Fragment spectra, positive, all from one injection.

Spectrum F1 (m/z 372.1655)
1) 57.0706:9 [C4H9+]
2) 74.0970:100
3) 119.0859:6 [C9H11+]
4) 121.0653:6 [C8H9O+]
5) 124.0762:7
6) 135.0803:5 [C9H11O+]
7) 147.0805:5 [C10H11O+]
8) 159.0811:5 [C11H11O+]
9) 189.0910:5 [C12H13O2+]
10) 203.1070:5 [C13H15O2+]
11) 231.1018:8 [C14H15O3+]
12) 259.0964:7 [C15H15O4+]
13) 277.1079:8 [C15H17O5+]
14) 295.1176:5 [C15H19O6+]
15) 303.3168:6
16) 309.1322:5
17) 337.1278:10 [C17H21O7+]
18) 372.1684:6 [C17H26NO8+ (precursor)]
Result: Best ion formula, uncertain: C17H26NO8+. Estimated probability 0.81. Observed at 4.2 min.

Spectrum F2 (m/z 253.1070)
1) 105.0702:45 [C8H9+]
2) 107.0860:29 [C8H11+]
3) 119.0856:49 [C9H11+]
4) 123.0806:31 [C8H11O+]
5) 133.0648:45 [C9H9O+]
6) 147.0803:66 [C10H11O+]
7) 151.0754:50 [C9H11O2+]
8) 161.0591:32 [C10H9O2+]
9) 161.0959:32 [C11H13O+]
10) 165.0551:31 [C9H9O3+]
11) 165.0909:48 [C10H13O2+]
12) 175.0755:64 [C11H11O2+]
13) 179.0700:40 [C10H11O3+]
14) 193.0479:35
15) 193.0851:100
16) 207.1002:42
17) 221.0779:39
18) 253.1044:34
Result: Ion formula C13H17O5+; adduct and structure open. Estimated probability 1.00. Observed at 4.1 min.

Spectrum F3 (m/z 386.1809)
1) 57.0705:11 [C4H9+]
2) 74.0970:100 [C4H12N+]
3) 157.1014:4 [C12H13+]
4) 173.0959:4
5) 187.0745:4
6) 189.0911:4
7) 191.0699:4
8) 210.1480:4
9) 259.0964:4
10) 262.1808:6 [C16H24NO2+]
11) 273.1114:4
12) 276.0912:4
13) 294.0980:4
14) 305.1024:4
15) 305.1382:5 [C17H21O5+]
16) 308.1140:4
17) 323.1117:4
18) 351.1452:4 [C18H23O7+]
Result: Best ion formula, uncertain: C18H28NO8+. Estimated probability 0.78. Observed at 4.1 min.

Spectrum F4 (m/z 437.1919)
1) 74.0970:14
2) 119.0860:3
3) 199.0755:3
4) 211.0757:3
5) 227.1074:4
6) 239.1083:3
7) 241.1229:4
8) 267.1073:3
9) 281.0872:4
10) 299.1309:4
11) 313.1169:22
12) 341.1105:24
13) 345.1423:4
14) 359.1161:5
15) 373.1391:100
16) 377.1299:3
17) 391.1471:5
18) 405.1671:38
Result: Neutral losses: CH4O to 405.1671. Small ions: 74.0970 C4H12N+. Formula candidates: C21H29N2O8+ (score 0.39, explains 76%). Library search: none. Observed at 4.0 min.

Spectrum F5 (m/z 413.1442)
1) 74.0970:100
2) 95.0497:21 [C6H7O+]
3) 109.0650:21 [C7H9O+]
4) 145.1011:25 [C11H13+]
5) 162.1274:23
6) 187.0750:23 [C12H11O2+]
7) 189.0908:21 [C12H13O2+]
8) 201.0904:21 [C13H13O2+]
9) 203.1063:20 [C13H15O2+]
10) 205.0852:20
11) 215.0701:25 [C13H11O3+]
12) 216.8535:67
13) 229.0859:31 [C14H13O3+]
14) 243.1013:23 [C15H15O3+]
15) 261.1111:21
16) 303.3274:21
17) 317.1023:21 [C17H17O6+]
18) 335.1158:29
Result: Best ion formula, uncertain: C19H25O10+. Estimated probability 0.81. Observed at 4.0 min.

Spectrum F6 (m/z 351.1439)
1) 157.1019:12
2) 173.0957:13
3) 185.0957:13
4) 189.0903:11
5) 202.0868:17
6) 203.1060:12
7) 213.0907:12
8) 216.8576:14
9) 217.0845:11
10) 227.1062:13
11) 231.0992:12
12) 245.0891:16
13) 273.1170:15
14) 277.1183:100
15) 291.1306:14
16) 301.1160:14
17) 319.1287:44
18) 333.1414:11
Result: Ion C18H23O7+, likely [M+H]+ of C18H22O7; structure open. Some main peaks are unassigned, so the spectrum may be mixed. Observed at 3.9 min.

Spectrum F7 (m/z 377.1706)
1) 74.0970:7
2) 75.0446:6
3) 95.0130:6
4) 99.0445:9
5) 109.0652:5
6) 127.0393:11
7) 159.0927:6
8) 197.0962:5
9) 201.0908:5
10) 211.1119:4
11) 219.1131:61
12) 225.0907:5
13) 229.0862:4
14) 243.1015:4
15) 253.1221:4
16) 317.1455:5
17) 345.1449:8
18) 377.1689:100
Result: Neutral losses: CH4O to 345.1449. Formula candidates: C19H25N2O6+ (score 0.61, explains 87%). Top candidate: [M+H]+ of C19H24N2O6. Assuming C19H25N2O6+: assigned ions: 345.1449 C18H21N2O5+, 253.1221 C17H17O2+, 243.1015 C15H15O3+, 229.0862 C14H13O3+, 225.0907 C15H13O2+, 219.1131 C12H15N2O2+, 211.1119 C15H15O+, 201.0908 C13H13O2+, 197.0962 C14H13O+, 159.0927 C10H11N2+, 127.0393 C6H7O3+, 109.0652 C7H9O+, 99.0445 C5H7O2+, 95.0130 C5H3O2+, 75.0446 C3H7O2+, 74.0970 C4H12N+. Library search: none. Observed at 4.1 min.

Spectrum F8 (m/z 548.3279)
1) 59.0499:30 [C3H7O+]
2) 74.0970:12
3) 87.0445:6 [C4H7O2+]
4) 89.0602:44 [C4H9O2+ from *CCOCCO]
5) 117.0549:100 [C5H9O3+]
6) 133.0861:18 [C6H13O3+ from *CCOCCOCCO]
7) 161.0814:7 [C7H13O4+]
8) 177.1123:4
Result: Likely COC(=O)COCCOCCOCCOCCOCCOCCOCCOCCOCCOCCO (C23H46O13, [M+NH4]+). Likely class: Carboxylic acids and derivatives. Estimated probability 0.72. Observed at 4.2 min.
Chance of each structure for C23H46O13 [M+NH4]+: COC(=O)COCCOCCOCCOCCOCCOCCOCCOCCOCCOCCO, p=0.72; O=C(O)CCOCCOCCOCCOCCOCCOCCOCCOCCOCCOCCO, p=0.04; other, p=0.24

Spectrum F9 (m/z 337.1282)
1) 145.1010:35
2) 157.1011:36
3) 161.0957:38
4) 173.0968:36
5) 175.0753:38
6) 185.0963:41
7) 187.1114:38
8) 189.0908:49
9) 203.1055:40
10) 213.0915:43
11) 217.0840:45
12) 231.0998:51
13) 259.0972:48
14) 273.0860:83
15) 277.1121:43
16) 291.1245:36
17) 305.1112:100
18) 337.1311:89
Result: Neutral losses: C6H10O5 to 175.0753, C6H8O6 to 161.0957. Small ions: 157.1011 C12H13+, 145.1010 C11H13+. No confident formula. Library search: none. Observed at 4.2 min.

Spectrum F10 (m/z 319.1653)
1) 71.0497:20 [C4H7O+]
2) 113.0600:32 [C6H9O2+]
3) 141.0550:17 [C7H9O3+]
4) 147.0921:21 [C9H11N2+]
5) 157.1010:18 [C12H13+]
6) 171.0804:16 [C12H11O+]
7) 171.1169:15 [C13H15+]
8) 173.0811:15 [C8H13O4+]
9) 173.0937:14
10) 185.0961:18 [C13H13O+]
11) 199.0750:15 [C13H11O2+]
12) 199.1112:19 [C14H15O+]
13) 213.0910:24 [C14H13O2+]
14) 213.1266:16
15) 231.0992:15
16) 259.1437:58 [C15H19N2O2+]
17) 287.1383:24
18) 319.1641:100 [C17H23N2O4+ (precursor)]
Result: Best ion formula, uncertain: C17H23N2O4+. Estimated probability 0.85. Observed at 4.1 min.

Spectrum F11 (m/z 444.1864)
1) 57.0706:11 [C4H9+]
2) 74.0970:100 [C4H12N+]
3) 89.0602:4
4) 127.0396:3
5) 409.1464:3
Result: Best ion formula, uncertain: C20H30NO10+. Estimated probability 0.53. Observed at 4.1 min.

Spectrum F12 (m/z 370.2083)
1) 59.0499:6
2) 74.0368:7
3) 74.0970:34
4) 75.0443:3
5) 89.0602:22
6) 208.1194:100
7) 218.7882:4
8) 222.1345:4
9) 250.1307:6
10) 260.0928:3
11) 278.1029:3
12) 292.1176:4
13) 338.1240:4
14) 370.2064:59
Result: Small ions: 89.0602 C4H9O2+, 74.0970 C4H12N+. No confident formula. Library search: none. Observed at 4.1 min.

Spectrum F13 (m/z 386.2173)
1) 57.0705:11 [C4H9+]
2) 59.0500:12 [C3H7O+]
3) 74.0970:100 [C4H12N+]
4) 85.0653:25 [C5H9O+]
5) 88.0398:94 [C3H6NO2+]
6) 89.0601:12 [C4H9O2+]
7) 95.0861:39 [C7H11+]
8) 119.0856:8 [C9H11+]
9) 133.1010:9 [C10H13+]
10) 147.0800:7 [C10H11O+]
11) 155.1061:10 [C9H15O2+]
12) 175.1119:25 [C12H15O+]
13) 202.1223:16 [C13H16NO+]
14) 203.1068:30 [C13H15O2+]
15) 207.1380:11 [C13H19O2+]
16) 235.1331:8 [C14H19O3+]
17) 294.1705:12 [C16H24NO4+]
18) 354.1920:24 [C18H28NO6+]
Result: Ion C19H32NO7+, likely [M+H]+ of C19H31NO7; structure open. Estimated probability 0.79. Observed at 3.9 min.

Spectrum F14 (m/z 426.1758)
1) 57.0705:8 [C4H9+]
2) 74.0970:100 [C4H12N+]
3) 83.0497:6 [C5H7O+]
4) 109.0655:4 [C7H9O+]
5) 140.0535:5
6) 151.0754:6 [C9H11O2+]
7) 200.0743:12
8) 218.0844:9
9) 219.0356:7
10) 219.0609:5
11) 257.1165:4
12) 302.1048:5
13) 316.1186:7 [C17H18NO5+]
14) 330.0986:5 [C17H16NO6+]
15) 331.1169:5
16) 334.1277:5
17) 366.1617:5
18) 391.1367:6
Result: Best ion formula, uncertain: C20H28NO9+. Estimated probability 0.54. Observed at 4.0 min.

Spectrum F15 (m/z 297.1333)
1) 119.0858:25 [C9H11+]
2) 135.0802:20 [C9H11O+]
3) 149.0965:19 [C10H13O+]
4) 158.0841:21
5) 159.0807:24 [C11H11O+]
6) 163.0755:27 [C10H11O2+]
7) 173.0964:24 [C12H13O+]
8) 175.1116:26 [C12H15O+]
9) 176.0945:21
10) 177.0541:23 [C10H9O3+]
11) 177.0912:34 [C11H13O2+]
12) 191.0691:22
13) 191.1063:31 [C12H15O2+]
14) 205.0848:25
15) 219.1009:36 [C13H15O3+]
16) 237.0707:20
17) 237.9860:100
18) 279.9975:36
Result: Ion formula C15H21O6+; adduct and structure open. Estimated probability 0.93. Observed at 4.1 min.
Chance of each structure for C15H20O6 [M+H]+: Cyclocalopin A, CC1=CCC2(C(O)C1=O)C1C(C)COC(=O)C1OC2(C)O, p=0.20; CC1CCC2C3(CO3)C(=O)OC3OC4(C)CCC1C32OO4, p=0.08; other, p=0.72

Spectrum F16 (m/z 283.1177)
1) 69.0342:28 [C4H5O+]
2) 105.0703:28 [C8H9+]
3) 107.0860:30 [C8H11+]
4) 111.0443:27 [C6H7O2+]
5) 124.0759:84
6) 128.0708:100
7) 133.1012:27 [C10H13+]
8) 135.0807:41 [C9H11O+]
9) 149.0593:29 [C9H9O2+]
10) 159.0806:29 [C11H11O+]
11) 163.0388:27 [C9H7O3+]
12) 163.0751:55 [C10H11O2+]
13) 177.0911:61 [C11H13O2+]
14) 181.0859:39 [C10H13O3+]
15) 191.0691:45
16) 191.1064:27 [C12H15O2+]
17) 205.0857:56 [C12H13O3+]
18) 251.0893:29
Result: Ion C14H19O6+, likely [M+H]+ of C14H18O6; structure open. Estimated probability 0.92. Observed at 4.1 min.
Chance of each structure for C14H18O6 [M+H]+: CC1CCC2C(=O)C(=O)OC3OC4(C)CCC1C32OO4, p=0.37; CC1C(=O)OC2OC3(C)CCC4CC(=O)CC1C42OO3, p=0.05; other, p=0.58

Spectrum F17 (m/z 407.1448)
1) 74.0971:12 [C4H12N+]
2) 187.0538:44
3) 213.0913:9 [C14H13O2+]
4) 221.1540:13
5) 227.1069:10 [C15H15O2+]
6) 231.0766:96 [C12H11N2O3+]
7) 261.1249:15
8) 271.1075:36 [C15H15N2O3+]
9) 273.0862:39
10) 287.1000:12 [C12H17NO7+•]
11) 297.0841:14 [C13H15NO7+•]
12) 303.1315:14
13) 305.1126:17
14) 315.0941:29
15) 329.1041:17
16) 331.1288:100 [C17H19N2O5+]
17) 347.1210:28
18) 375.1137:26
Result: Best ion formula, uncertain: C19H23N2O8+. Estimated probability 0.67. Observed at 4.0 min.

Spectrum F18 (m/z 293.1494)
1) 86.0969:24 [C5H12N+]
2) 120.0810:100 [C8H10N+]
3) 124.0759:37 [C7H10NO+]
4) 145.1015:11 [C11H13+]
5) 146.1176:23 [C7H16NO2+]
6) 159.0807:13 [C11H11O+]
7) 159.1172:10 [C12H15+]
8) 173.0962:16 [C12H13O+]
9) 178.0859:14 [C10H12NO2+]
10) 187.0748:14 [C12H11O2+]
11) 187.1114:16 [C13H15O+]
12) 196.0969:10 [C10H14NO3+]
13) 201.0909:10 [C13H13O2+]
14) 202.1223:10 [C13H16NO+]
15) 215.1063:12 [C14H15O2+]
16) 247.1444:49 [C14H19N2O2+]
17) 248.1280:17 [C14H18NO3+]
18) 293.1487:49 [C15H21N2O4+ (precursor)]
Result: Best ion formula, uncertain: C15H21N2O4+. Estimated probability 0.84. Observed at 4.0 min.

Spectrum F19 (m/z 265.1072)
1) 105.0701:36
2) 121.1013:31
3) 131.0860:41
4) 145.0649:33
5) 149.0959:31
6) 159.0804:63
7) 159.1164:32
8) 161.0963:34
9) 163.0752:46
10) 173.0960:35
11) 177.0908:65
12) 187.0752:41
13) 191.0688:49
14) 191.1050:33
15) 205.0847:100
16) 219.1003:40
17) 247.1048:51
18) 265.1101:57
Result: Small ions: 173.0960 C12H13O+, 159.0804 C11H11O+, 149.0959 C10H13O+, 131.0860 C10H11+, 121.1013 C9H13+, 105.0701 C8H9+. No confident formula. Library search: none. Observed at 4.1 min.

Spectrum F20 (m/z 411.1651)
1) 74.0971:58
2) 159.0807:18 [C11H11O+]
3) 173.0969:18 [C12H13O+]
4) 199.0755:18 [C13H11O2+]
5) 201.0904:28 [C13H13O2+]
6) 213.0908:23 [C14H13O2+]
7) 217.0862:18 [C13H13O3+]
8) 227.1065:26 [C15H15O2+]
9) 229.0864:19 [C14H13O3+]
10) 245.0817:21 [C14H13O4+]
11) 259.0965:19 [C15H15O4+]
12) 273.1139:24
13) 287.0927:20
14) 287.1287:20 [C17H19O4+]
15) 301.1075:18 [C17H17O5+]
16) 319.1245:19
17) 379.1462:21
18) 411.1658:100 [C20H27O9+ (precursor)]
Result: Best ion formula, uncertain: C20H27O9+. Estimated probability 0.81. Observed at 4.1 min.

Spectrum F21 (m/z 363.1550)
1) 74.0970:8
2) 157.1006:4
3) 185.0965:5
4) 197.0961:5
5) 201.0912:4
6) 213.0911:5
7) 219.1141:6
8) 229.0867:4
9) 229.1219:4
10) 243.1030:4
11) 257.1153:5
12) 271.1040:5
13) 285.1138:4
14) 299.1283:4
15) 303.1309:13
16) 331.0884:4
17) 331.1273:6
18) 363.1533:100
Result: Small ions: 74.0970 C4H12N+. No confident formula. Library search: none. Observed at 4.0 min.

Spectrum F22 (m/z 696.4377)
1) 87.0446:16 [C4H7O2+]
2) 89.0602:100 [C4H9O2+ from *CCOCCO]
3) 131.0704:4
4) 133.0861:44 [C6H13O3+ from *CCOCCOCCO]
5) 177.1124:8 [C8H17O4+ from *CCOCCOCCOCCO]
Result: Likely HO-PEG15-OH, OCCOCCOCCOCCOCCOCCOCCOCCOCCOCCOCCOCCOCCOCCOCCO (C30H62O16, [M+NH4]+). Likely class: Organooxygen compounds. Estimated probability 0.89. Observed at 4.2 min.
Chance of each structure for C30H62O16 [M+NH4]+: HO-PEG15-OH, OCCOCCOCCOCCOCCOCCOCCOCCOCCOCCOCCOCCOCCOCCOCCO, p=0.89; other, p=0.11

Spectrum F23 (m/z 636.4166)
1) 74.0970:18
2) 87.0444:9 [C4H7O2+]
3) 89.0601:100 [C4H9O2+]
4) 93.9013:5
5) 111.8846:5
6) 133.0860:48 [C6H13O3+]
7) 177.1122:13 [C8H17O4+]
8) 216.9350:41
9) 238.9593:6
10) 240.8492:6
11) 303.3294:11
12) 443.7941:6
Result: Ion C28H62NO14+, likely [M+NH4]+ of C28H58O14; structure open. Likely class: Organooxygen compounds. Estimated probability 0.88. Observed at 3.9 min.
Chance of each structure for C28H58O14 [M+NH4]+: CCOCCOCCOCCOCCOCCOCCOCCOCCOCCOCCOCCOCCOCCO, p=0.19; OCCOCCOCCOCCOCCOCCOCCCCOCCOCCOCCOCCOCCOCCO (in silico), p=0.13; other, p=0.68

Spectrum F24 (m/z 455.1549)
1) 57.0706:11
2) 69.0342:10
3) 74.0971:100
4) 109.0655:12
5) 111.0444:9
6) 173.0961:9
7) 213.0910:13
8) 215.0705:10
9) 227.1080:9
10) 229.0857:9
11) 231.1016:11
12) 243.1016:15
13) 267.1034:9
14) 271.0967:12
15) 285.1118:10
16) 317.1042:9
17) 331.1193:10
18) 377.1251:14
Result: Best ion formula, uncertain: C21H27O11+. Observed at 4.2 min.

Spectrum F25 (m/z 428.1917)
1) 57.0707:11 [C4H9+]
2) 69.0342:4
3) 74.0970:100
4) 99.0444:4
5) 133.1019:3
6) 149.0603:4 [C9H9O2+]
7) 175.0745:4
8) 191.0710:4
9) 215.1069:5 [C14H15O2+]
10) 218.8724:5
11) 218.8964:4
12) 227.0704:4
13) 227.1069:4 [C15H15O2+]
14) 301.1057:4
15) 305.0998:4
16) 315.1229:4 [C18H19O5+]
17) 393.1594:5
18) 396.1208:4
Result: Best ion formula, uncertain: C20H30NO9+. This ion alone may not settle the call. Estimated probability 0.76. Observed at 4.0 min.

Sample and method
Source given for the study: environmental samples
Instrument: Q Exactive HF
Preparation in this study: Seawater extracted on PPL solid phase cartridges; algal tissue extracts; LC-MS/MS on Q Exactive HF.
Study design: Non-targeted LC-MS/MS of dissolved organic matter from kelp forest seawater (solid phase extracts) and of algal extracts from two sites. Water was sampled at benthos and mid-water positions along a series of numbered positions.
Material: seawater dissolved organic matter
Setting: kelp forest site 1
Water position: Mid_water
Extract: PPL solid phase extraction
Study: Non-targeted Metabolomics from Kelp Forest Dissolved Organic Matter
